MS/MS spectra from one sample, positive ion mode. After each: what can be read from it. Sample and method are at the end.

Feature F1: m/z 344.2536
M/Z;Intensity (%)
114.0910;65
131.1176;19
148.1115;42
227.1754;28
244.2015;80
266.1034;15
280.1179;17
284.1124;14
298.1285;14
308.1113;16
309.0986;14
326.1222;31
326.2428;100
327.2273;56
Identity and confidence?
Likely formula C17H33N3O4 ([M+H]+, ion C17H34N3O4+). (p = 0.81). tR 181 s.
Peak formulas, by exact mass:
114.0910 C6H12NO+
131.1176 C6H15N2O+
148.1115 C10H14N+
244.2015 C12H26N3O2+
326.2428 C17H32N3O3+ (H2O lost)
327.2273 C17H31N2O4+ (NH3 lost)

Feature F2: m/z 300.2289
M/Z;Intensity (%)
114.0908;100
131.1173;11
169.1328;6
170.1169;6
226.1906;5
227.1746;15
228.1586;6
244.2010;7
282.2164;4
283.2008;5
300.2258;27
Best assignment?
Fragments with one fitting formula: 170.1169 C9H16NO2+, 169.1328 C9H17N2O+, 131.1173 C6H15N2O+, 114.0908 C6H12NO+. No formula scored well. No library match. tR 191 s.

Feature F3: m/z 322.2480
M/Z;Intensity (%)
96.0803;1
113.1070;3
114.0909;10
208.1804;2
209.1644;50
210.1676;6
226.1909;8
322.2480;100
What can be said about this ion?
Ion formula probably C18H32N3O2+. (p = 0.83). tR 195 s.
Peak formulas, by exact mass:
113.1070 C6H13N2+
114.0909 C6H12NO+
209.1644 C12H21N2O+
226.1909 C12H24N3O+ (C6H8O lost)
322.2480 C18H32N3O2+ (precursor)

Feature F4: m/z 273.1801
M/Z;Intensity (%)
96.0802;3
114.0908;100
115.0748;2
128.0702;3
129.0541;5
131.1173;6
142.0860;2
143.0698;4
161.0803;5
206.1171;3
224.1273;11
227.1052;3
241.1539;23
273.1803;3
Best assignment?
Likely formula C13H24N2O4 ([M+H]+, ion C13H25N2O4+). Likely class: Fatty Acyls. (p = 0.98). tR 200 s.
Ranked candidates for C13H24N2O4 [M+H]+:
NC(=O)CCCCCNC(=O)CCCCCC(=O)O (in silico) 0.07
COC(=O)CCCCC(=O)NCCCCCC(N)=O (in silico) 0.05
other 0.88
Peak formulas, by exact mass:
114.0908 C6H12NO+
129.0541 C6H9O3+
131.1173 C6H15N2O+
143.0698 C7H11O3+
161.0803 C7H13O4+
224.1273 C12H18NO3+ (CH7NO lost)
241.1539 C12H21N2O3+ (CH4O lost)
273.1803 C13H25N2O4+ (precursor)

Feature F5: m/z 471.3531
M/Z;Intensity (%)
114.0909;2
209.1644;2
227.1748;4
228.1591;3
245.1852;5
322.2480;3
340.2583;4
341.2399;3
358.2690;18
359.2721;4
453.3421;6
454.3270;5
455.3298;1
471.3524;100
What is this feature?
Tentatively NCCCCCC(=O)NCCCCCC(=O)NCCCCCC(=O)NCCCCCC(=O)O (C24H46N4O5, [M+H]+). (p = 0.67). tR 208 s.
Ranked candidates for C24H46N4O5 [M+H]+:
NCCCCCC(=O)NCCCCCC(=O)NCCCCCC(=O)NCCCCCC(=O)O 0.67
other 0.33
Peak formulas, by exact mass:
114.0909 C6H12NO+
209.1644 C12H21N2O+
227.1748 C12H23N2O2+
228.1591 C12H22NO3+
245.1852 C12H25N2O3+
322.2480 C18H32N3O2+
340.2583 C18H34N3O3+
358.2690 C18H36N3O4+
453.3421 C24H45N4O4+ (H2O lost)
471.3524 C24H47N4O5+ (precursor)

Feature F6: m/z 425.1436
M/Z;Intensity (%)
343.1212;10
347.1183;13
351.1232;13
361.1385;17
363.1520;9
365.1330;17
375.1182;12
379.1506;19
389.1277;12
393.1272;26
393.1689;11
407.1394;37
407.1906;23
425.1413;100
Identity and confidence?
Ion formula probably C20H25O10+. This ion alone may not settle the call. tR 215 s.

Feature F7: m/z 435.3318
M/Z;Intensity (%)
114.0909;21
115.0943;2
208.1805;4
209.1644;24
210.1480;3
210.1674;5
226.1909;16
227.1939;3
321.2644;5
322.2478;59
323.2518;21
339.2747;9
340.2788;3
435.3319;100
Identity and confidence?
Ion formula probably C24H43N4O3+. (p = 0.57). tR 231 s.
Peak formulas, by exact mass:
114.0909 C6H12NO+
208.1805 C12H22N3+
209.1644 C12H21N2O+
210.1480 C12H20NO2+
226.1909 C12H24N3O+
322.2478 C18H32N3O2+
339.2747 C18H35N4O2+ (C6H8O lost)
435.3319 C24H43N4O3+ (precursor)

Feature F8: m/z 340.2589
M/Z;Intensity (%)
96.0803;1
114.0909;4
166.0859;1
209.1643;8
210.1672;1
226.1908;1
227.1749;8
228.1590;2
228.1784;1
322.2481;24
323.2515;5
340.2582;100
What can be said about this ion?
Likely O=C1CCCCCNC(=O)CCCCCNC(=O)CCCCCN1 (C18H33N3O3, [M+H]+). Likely class: Lactams. (p = 0.75). tR 234 s.
Ranked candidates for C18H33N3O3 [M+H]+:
O=C1CCCCCNC(=O)CCCCCNC(=O)CCCCCN1 0.75
other 0.25
Peak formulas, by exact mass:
96.0803 C6H10N+
114.0909 C6H12NO+
209.1643 C12H21N2O+
227.1749 C12H23N2O2+
228.1590 C12H22NO3+
322.2481 C18H32N3O2+ (H2O lost)
340.2582 C18H34N3O3+ (precursor)

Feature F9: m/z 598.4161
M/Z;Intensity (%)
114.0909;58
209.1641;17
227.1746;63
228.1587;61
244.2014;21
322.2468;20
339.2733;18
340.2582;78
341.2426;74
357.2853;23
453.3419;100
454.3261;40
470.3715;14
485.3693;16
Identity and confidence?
Likely formula C30H55N5O7 ([M+H]+, ion C30H56N5O7+). (p = 0.80). tR 250 s.
Ranked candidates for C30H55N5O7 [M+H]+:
NC(=O)CCCCCNC(=O)CCCCCNC(=O)CCCCCNC(=O)CCCCCNC(=O)CCCCC(=O)O (in silico) 0.10
other 0.90
Peak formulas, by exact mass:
114.0909 C6H12NO+
209.1641 C12H21N2O+
227.1746 C12H23N2O2+
228.1587 C12H22NO3+
244.2014 C12H26N3O2+
322.2468 C18H32N3O2+
339.2733 C18H35N4O2+
340.2582 C18H34N3O3+
341.2426 C18H33N2O4+
453.3419 C24H45N4O4+
454.3261 C24H44N3O5+
470.3715 C29H48N3O2+

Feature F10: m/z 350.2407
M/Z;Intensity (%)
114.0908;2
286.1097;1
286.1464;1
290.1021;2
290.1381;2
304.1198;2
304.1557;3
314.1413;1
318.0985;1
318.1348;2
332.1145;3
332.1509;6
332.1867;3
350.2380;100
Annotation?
Composition C17H33N3NaO3+; not identified further. This ion alone may not settle the call. tR 260 s.

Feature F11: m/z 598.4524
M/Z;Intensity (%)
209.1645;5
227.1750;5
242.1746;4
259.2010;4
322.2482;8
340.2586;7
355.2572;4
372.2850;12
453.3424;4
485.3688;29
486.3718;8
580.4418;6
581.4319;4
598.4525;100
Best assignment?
Likely formula C31H59N5O6 ([M+H]+, ion C31H60N5O6+). (p = 0.85). tR 263 s.
Ranked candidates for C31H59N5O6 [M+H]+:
COC(=O)CCCCCNC(=O)CCCCCNC(=O)CCCCCNC(=O)CCCCCNC(=O)CCCCCN (in silico) 0.14
other 0.86
Peak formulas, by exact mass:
209.1645 C12H21N2O+
227.1750 C12H23N2O2+
242.1746 C13H24NO3+
259.2010 C13H27N2O3+
322.2482 C18H32N3O2+
340.2586 C18H34N3O3+
355.2572 C19H35N2O4+
453.3424 C24H45N4O4+
580.4418 C31H58N5O5+ (H2O lost)
598.4525 C31H60N5O6+ (precursor)

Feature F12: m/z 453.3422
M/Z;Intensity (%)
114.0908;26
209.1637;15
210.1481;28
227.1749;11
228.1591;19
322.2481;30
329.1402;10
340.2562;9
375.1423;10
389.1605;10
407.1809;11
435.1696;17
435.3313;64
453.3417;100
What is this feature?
Likely formula C24H44N4O4 ([M+H]+, ion C24H45N4O4+). (p = 0.82). tR 280 s.
Ranked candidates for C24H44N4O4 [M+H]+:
O=C1CCCCCNC(=O)CCCCCNC(=O)CCCCCNC(=O)CCCCCN1 0.29
O=C1CCCCC(=O)NCCCCCCNC(=O)CCCCC(=O)NCCCCCCN1 0.25
other 0.46
Peak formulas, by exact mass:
114.0908 C6H12NO+
209.1637 C12H21N2O+
210.1481 C12H20NO2+
227.1749 C12H23N2O2+
228.1591 C12H22NO3+
322.2481 C18H32N3O2+
435.3313 C24H43N4O3+ (H2O lost)
453.3417 C24H45N4O4+ (precursor)

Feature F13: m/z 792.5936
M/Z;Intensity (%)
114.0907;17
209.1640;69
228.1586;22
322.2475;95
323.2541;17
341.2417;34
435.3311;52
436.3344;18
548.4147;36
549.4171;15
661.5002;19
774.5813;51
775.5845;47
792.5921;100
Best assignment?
Neutral losses: H2O to 774.5813. Fragments with one fitting formula: 114.0907 C6H12NO+. No formula scored well. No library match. tR 288 s.

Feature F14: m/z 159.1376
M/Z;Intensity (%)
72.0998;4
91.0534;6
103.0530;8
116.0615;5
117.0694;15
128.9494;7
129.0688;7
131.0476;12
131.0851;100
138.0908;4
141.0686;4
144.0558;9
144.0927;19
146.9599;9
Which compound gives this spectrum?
No formula scored well. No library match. tR 301 s.

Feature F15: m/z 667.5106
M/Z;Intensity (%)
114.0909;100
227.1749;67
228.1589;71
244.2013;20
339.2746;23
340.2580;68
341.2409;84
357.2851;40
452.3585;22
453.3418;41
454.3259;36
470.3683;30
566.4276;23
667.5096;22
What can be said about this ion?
Ion formula probably C35H67N6O6+. (p = 0.54). tR 307 s.
Ranked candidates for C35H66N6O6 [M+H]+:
CCCCC(=O)NCCCCCC(=O)NCCCCCC(=O)NCCCCCC(=O)NCCCCCC(=O)NCCCCCC(N)=O (in silico) 0.12
other 0.88
Peak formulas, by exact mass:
114.0909 C6H12NO+
227.1749 C12H23N2O2+
228.1589 C12H22NO3+
244.2013 C12H26N3O2+
339.2746 C18H35N4O2+
340.2580 C18H34N3O3+
357.2851 C18H37N4O3+
453.3418 C24H45N4O4+
454.3259 C24H44N3O5+
470.3683 C24H48N5O4+
667.5096 C35H67N6O6+ (precursor)

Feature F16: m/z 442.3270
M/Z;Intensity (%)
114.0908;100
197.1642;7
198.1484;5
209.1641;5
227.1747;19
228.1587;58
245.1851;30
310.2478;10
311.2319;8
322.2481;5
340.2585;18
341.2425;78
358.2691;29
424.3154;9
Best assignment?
Likely formula C23H43N3O5 ([M+H]+, ion C23H44N3O5+). (p = 0.81). tR 316 s.
Peak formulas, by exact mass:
114.0908 C6H12NO+
197.1642 C11H21N2O+
198.1484 C11H20NO2+
209.1641 C12H21N2O+
227.1747 C12H23N2O2+
228.1587 C12H22NO3+
245.1851 C12H25N2O3+
310.2478 C17H32N3O2+
311.2319 C17H31N2O3+
322.2481 C18H32N3O2+
340.2585 C18H34N3O3+
341.2425 C18H33N2O4+
358.2691 C18H36N3O4+ (C5H8O lost)
424.3154 C23H42N3O4+ (H2O lost)

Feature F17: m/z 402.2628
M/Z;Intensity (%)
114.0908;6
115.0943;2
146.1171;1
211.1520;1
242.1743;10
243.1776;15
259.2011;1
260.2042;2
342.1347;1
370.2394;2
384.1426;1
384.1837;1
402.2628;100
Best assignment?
Fragments with one fitting formula: 146.1171 C7H16NO2+, 114.0908 C6H12NO+. No formula scored well. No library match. tR 337 s.

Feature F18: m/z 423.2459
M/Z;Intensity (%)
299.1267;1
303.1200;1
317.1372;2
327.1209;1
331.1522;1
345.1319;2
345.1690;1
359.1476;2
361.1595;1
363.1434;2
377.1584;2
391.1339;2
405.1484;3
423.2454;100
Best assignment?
Composition C20H36N2NaO6+; not identified further. This ion alone may not settle the call. tR 340 s.

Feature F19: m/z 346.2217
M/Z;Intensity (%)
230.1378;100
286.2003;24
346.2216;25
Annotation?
Likely formula C17H31NO6 ([M+H]+, ion C17H32NO6+). Likely class: Carboxylic acids and derivatives. (p = 0.72). tR 348 s.
Peak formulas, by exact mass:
230.1378 C11H20NO4+
286.2003 C15H28NO4+ (C2H4O2 lost)
346.2216 C17H32NO6+ (precursor)

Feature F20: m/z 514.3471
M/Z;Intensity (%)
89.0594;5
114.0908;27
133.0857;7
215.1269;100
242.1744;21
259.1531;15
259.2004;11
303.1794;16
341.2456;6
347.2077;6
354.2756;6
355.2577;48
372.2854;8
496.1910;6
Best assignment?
Tentatively COC(=O)CCCCCNC(=O)CCCCCNC(=O)CCCCCNC(=O)CCCCC(=O)OC (C26H47N3O7, [M+H]+). Likely class: Fatty Acyls. (p = 0.52). tR 349 s.
Ranked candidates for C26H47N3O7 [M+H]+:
COC(=O)CCCCCNC(=O)CCCCCNC(=O)CCCCCNC(=O)CCCCC(=O)OC 0.52
other 0.48
Peak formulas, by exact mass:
114.0908 C6H12NO+
215.1269 C11H19O4+
242.1744 C13H24NO3+
259.1531 C13H23O5+
259.2004 C13H27N2O3+
303.1794 C15H27O6+
341.2456 C23H33O2+
355.2577 C19H35N2O4+

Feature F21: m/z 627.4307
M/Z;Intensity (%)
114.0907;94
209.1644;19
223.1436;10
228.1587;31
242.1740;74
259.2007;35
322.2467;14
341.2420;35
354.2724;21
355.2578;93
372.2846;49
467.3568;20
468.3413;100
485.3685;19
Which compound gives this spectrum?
Tentatively COC(=O)CCCCCNC(=O)CCCCCNC(=O)CCCCCNC(=O)CCCCCNC(=O)CCCCC(=O)OC (C32H58N4O8, [M+H]+). Likely class: Fatty Acyls. (p = 0.56). tR 354 s.
Ranked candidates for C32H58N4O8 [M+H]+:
COC(=O)CCCCCNC(=O)CCCCCNC(=O)CCCCCNC(=O)CCCCCNC(=O)CCCCC(=O)OC 0.56
other 0.44
Peak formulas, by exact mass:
114.0907 C6H12NO+
209.1644 C12H21N2O+
223.1436 C12H19N2O2+
228.1587 C12H22NO3+
242.1740 C13H24NO3+
259.2007 C13H27N2O3+
322.2467 C18H32N3O2+
341.2420 C18H33N2O4+
354.2724 C19H36N3O3+
355.2578 C19H35N2O4+
372.2846 C19H38N3O4+
468.3413 C25H46N3O5+
485.3685 C25H49N4O5+

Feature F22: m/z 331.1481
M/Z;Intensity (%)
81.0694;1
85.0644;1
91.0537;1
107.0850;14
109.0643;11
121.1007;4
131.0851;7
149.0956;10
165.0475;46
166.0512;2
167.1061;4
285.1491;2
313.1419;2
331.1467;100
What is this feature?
Ion formula probably C18H23N2O2S+. (p = 0.65). tR 356 s.
Peak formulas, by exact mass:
107.0850 C8H11+
109.0643 C7H9O+
121.1007 C9H13+
131.0851 C10H11+
149.0956 C10H13O+
165.0475 C8H9N2S+
167.1061 C10H15O2+
331.1467 C18H23N2O2S+ (precursor)

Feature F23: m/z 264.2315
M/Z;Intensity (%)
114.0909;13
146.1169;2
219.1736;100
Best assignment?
Likely formula C17H29NO ([M+H]+, ion C17H30NO+). (p = 0.86). tR 373 s.
Ranked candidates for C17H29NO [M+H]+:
CN(C)Cc1cc(C(C)(C)C)c(O)c(C(C)(C)C)c1 0.22
2,4-ditert-butyl-6-[(dimethylamino)methyl]phenol, CN(C)Cc1cc(C(C)(C)C)cc(C(C)(C)C)c1O 0.06
2,6-ditert-butyl-4-(ethylaminomethyl)phenol, CCNCc1cc(C(C)(C)C)c(O)c(C(C)(C)C)c1 0.05
other 0.67
Peak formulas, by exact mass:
114.0909 C6H12NO+
219.1736 C15H23O+ (C2H7N lost)

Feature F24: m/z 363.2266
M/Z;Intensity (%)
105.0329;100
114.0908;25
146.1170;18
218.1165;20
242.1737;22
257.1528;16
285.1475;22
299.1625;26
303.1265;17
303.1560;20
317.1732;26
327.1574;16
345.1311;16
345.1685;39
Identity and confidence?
Ion formula probably C20H31N2O4+. (p = 0.63). tR 378 s.
Peak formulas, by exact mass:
105.0329 C7H5O+
114.0908 C6H12NO+
146.1170 C7H16NO2+
218.1165 C13H16NO2+
242.1737 C13H24NO3+
257.1528 C17H21O2+
285.1475 C18H21O3+ (C2H10N2O lost)
299.1625 C19H23O3+ (CH8N2O lost)
317.1732 C19H25O4+ (CH6N2 lost)

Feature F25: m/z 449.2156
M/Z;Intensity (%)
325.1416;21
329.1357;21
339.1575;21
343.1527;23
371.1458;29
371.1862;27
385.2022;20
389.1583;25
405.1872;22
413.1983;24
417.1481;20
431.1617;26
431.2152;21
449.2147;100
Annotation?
Composition C24H33O8+; not identified further. tR 386 s.

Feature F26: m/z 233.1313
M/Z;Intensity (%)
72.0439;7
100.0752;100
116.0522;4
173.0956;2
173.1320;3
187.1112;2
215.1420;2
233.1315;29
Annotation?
Fragments with one fitting formula: 100.0752 C5H10NO+, 72.0439 C3H6NO+. Ranked ion formulas (unconfirmed): C10H21N2O2S+ (score 0.24, explains 40%). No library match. tR 389 s.

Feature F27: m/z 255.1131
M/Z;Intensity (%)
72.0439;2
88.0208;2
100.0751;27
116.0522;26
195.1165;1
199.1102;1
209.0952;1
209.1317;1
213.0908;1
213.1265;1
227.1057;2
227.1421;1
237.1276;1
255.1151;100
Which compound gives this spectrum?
Fragments with one fitting formula: 100.0751 C5H10NO+, 72.0439 C3H6NO+. No formula scored well. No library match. tR 389 s.

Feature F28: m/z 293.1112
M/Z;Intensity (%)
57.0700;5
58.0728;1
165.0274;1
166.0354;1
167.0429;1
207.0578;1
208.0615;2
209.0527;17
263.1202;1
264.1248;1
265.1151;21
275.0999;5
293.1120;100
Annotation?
Neutral losses: H2O to 275.0999, CO to 265.1151. Fragments with one fitting formula: 57.0700 C4H9+. No formula scored well. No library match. tR 401 s.

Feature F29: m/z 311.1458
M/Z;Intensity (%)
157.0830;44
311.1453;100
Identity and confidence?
Ion formula probably C14H24NaO6+. (p = 0.86). tR 402 s.
Peak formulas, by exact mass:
157.0830 C6H14NaO3+
311.1453 C14H24NaO6+ (precursor)

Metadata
Source given for the study: environmental samples
MS platform: Q Exactive
Setting: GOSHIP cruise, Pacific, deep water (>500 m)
Material: deep seawater dissolved organic matter
Title: Refractory Dissolved Organic Matter Project - Lab
